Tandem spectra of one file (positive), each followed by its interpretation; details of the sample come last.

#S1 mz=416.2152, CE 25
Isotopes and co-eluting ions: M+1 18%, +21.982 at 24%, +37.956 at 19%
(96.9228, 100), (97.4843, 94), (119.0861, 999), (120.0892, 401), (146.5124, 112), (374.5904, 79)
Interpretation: Best ion formula, uncertain: C24H31O6+. What was isolated is the M+1 isotope of that ion. Confidence 0.90. Elutes at 13.9 min.

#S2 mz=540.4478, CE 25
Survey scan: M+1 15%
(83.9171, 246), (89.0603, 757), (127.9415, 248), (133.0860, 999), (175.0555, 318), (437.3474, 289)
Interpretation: C28H62NO8+; most likely C28H58O8 as [M+NH4]+. No structure assigned. Confidence 0.71. Elutes at 14.0 min.
Structure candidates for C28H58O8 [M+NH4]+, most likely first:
- CCCCCCCCCCCCCCOCCOCCOCCOCCOCCOCCOCCO, p=39%
- CCCCCCCCOCC(O)COCCOCCOCCOCC(O)COCCCCCCCC, p=3%
- other, p=58%

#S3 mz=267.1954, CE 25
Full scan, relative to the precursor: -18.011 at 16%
(81.0703, 459) [C6H9+], (95.0861, 521) [C7H11+], (96.9763, 317), (113.0203, 396), (133.1019, 373) [C10H13+], (239.2012, 467) [C15H27O2+ loss of CO], (267.1962, 999) [C16H27O3+ (precursor)]
Interpretation: Best ion formula, uncertain: C16H27O3+. Confidence 0.71. Elutes at 14.0 min.

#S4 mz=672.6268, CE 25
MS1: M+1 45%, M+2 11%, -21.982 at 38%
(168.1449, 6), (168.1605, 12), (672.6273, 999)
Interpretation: The ion is C42H83NNaO3+. This ion alone may not settle the call. Elutes at 14.0 min.

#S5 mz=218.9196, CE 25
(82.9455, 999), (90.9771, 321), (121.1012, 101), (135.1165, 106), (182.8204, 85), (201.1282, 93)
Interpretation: Reads as inorganic or metal-containing ion. Confidence 0.80. Elutes at 14.6 min.

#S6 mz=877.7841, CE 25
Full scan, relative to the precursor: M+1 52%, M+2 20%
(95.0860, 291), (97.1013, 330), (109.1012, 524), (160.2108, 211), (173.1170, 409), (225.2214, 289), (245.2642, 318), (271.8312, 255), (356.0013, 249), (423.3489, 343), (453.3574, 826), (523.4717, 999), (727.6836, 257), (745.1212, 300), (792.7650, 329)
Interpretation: Low-mass fragments fit 109.1012 C8H13+, 97.1013 C7H13+, 95.0860 C7H11+. Elutes at 15.4 min.

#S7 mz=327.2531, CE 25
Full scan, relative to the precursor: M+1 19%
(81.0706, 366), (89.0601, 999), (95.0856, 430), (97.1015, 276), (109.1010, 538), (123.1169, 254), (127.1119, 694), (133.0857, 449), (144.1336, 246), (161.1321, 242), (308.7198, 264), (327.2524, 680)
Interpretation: Low-mass fragments fit 123.1169 C9H15+, 97.1015 C7H13+, 95.0856 C7H11+, 89.0601 C4H9O2+, 81.0706 C6H9+. Often a marker: 89.0601 (polyethylene glycol unit); isomers are possible. Elutes at 15.4 min.

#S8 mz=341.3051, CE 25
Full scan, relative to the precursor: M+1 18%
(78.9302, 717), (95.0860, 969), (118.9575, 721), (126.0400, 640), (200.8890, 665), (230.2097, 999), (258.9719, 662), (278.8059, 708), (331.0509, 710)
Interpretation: The ion is C21H41O3+. A better scan would help confirm this. Much of the strong signal is not assigned to this ion. Elutes at 15.8 min.

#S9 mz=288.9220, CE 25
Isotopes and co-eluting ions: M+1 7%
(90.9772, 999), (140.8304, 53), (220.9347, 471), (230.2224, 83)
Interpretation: Reads as inorganic or metal-containing ion. Confidence 0.65. Elutes at 15.9 min.

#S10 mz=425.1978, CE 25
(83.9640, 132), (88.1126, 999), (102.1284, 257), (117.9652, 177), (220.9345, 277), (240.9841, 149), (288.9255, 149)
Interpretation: Low-mass fragments fit 102.1284 C6H16N+, 88.1126 C5H14N+. Elutes at 16.0 min.

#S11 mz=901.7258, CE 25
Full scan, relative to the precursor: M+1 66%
(81.0707, 39) [C6H9+], (95.0865, 34) [C7H11+], (109.1019, 30) [C8H13+], (184.0736, 31) [C9H12O4+•], (351.2314, 62) [C22H32NaO2+], (359.0528, 22), (446.4698, 24), (498.4569, 21), (551.5040, 46) [C33H68NaO4+], (560.1112, 23), (573.4874, 63) [C35H66NaO4+], (623.5062, 36), (645.4864, 129) [C41H66NaO4+], (901.7260, 999) [C57H98NaO6+ (precursor)]
Interpretation: Best ion formula, uncertain: C57H98NaO6+. Elutes at 16.1 min.

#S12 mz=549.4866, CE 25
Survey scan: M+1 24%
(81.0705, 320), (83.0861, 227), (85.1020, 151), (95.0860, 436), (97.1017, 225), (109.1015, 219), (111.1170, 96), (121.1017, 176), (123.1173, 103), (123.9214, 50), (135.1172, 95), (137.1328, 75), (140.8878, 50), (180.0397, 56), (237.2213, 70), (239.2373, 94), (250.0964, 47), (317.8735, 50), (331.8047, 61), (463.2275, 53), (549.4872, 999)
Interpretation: Low-mass fragments fit 137.1328 C10H17+, 135.1172 C10H15+, 123.1173 C9H15+, 121.1017 C9H13+, 111.1170 C8H15+, 109.1015 C8H13+, 97.1017 C7H13+, 95.0860 C7H11+, 85.1020 C6H13+, 83.0861 C6H11+, 81.0705 C6H9+. Candidate ion formulas, none certain: C35H65O4+ 0.40. Elutes at 16.3 min.

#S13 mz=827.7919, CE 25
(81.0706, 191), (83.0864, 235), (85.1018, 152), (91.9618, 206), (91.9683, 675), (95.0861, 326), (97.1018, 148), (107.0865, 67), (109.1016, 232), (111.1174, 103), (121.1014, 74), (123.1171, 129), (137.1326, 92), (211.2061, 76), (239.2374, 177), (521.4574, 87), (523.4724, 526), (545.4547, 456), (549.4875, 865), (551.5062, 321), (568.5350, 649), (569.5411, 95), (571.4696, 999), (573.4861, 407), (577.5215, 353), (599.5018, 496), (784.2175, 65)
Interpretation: Low-mass fragments fit 137.1326 C10H17+, 123.1171 C9H15+, 121.1014 C9H13+, 111.1174 C8H15+, 109.1016 C8H13+, 107.0865 C8H11+, 97.1018 C7H13+, 95.0861 C7H11+, 85.1018 C6H13+, 83.0864 C6H11+, 81.0706 C6H9+. The spectrum may be mixed. Elutes at 16.3 min.

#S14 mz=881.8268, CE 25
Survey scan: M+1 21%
(81.0706, 249) [C6H9+], (82.0740, 75), (83.0863, 227) [C6H11+], (84.0895, 77), (85.1019, 173) [C6H13+], (86.1051, 62), (95.0861, 367) [C7H11+], (96.0895, 128), (97.1017, 202) [C7H13+], (98.1050, 76), (109.1016, 227) [C8H13+], (110.1052, 84), (111.1172, 74) [C8H15+], (121.1016, 70) [C9H13+], (123.1172, 117) [C9H15+], (124.1205, 45), (135.1172, 46) [C10H15+], (239.2368, 62), (240.2405, 79), (265.2534, 75) [C18H33O+], (266.2566, 72), (267.2619, 53), (268.2716, 45), (552.5075, 76), (553.5104, 107), (554.5130, 66), (577.5200, 105), (578.5234, 407), (579.5272, 859), (580.5329, 999) [C36H70NO4+], (581.5417, 755), (582.5446, 556), (605.5452, 53), (606.5539, 338), (607.5569, 715), (608.5604, 663)
Interpretation: Best ion formula, uncertain: C54H109N2O6+. This ion alone may not settle the call. Confidence 0.84. Elutes at 16.9 min.

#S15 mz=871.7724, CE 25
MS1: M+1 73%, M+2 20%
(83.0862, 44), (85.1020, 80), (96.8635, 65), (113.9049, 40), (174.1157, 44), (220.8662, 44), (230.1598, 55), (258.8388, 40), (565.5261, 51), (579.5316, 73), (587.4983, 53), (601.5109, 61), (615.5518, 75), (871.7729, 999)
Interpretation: Best ion formula, uncertain: C54H104NaO6+. A better scan would help confirm this. Elutes at 17.0 min.

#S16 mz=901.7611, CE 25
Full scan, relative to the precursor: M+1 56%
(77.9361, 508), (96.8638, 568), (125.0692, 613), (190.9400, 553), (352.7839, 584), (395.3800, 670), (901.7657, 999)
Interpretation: The ion is C55H106KO6+. This ion alone may not settle the call. Much of the strong signal is not assigned to this ion. Elutes at 17.1 min.

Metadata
Source: Homo sapiens
Acquired on: Thermo Q Exactive Orbitrap
Sample metadata: blank injection
This injection: medium: DMEM with 10% fetal bovine serum; genotype: control shRNA (shNC); method: positive ion mode; strain: RCC4; extract: methanol-chloroform lipid extraction; material: renal cancer cells
Data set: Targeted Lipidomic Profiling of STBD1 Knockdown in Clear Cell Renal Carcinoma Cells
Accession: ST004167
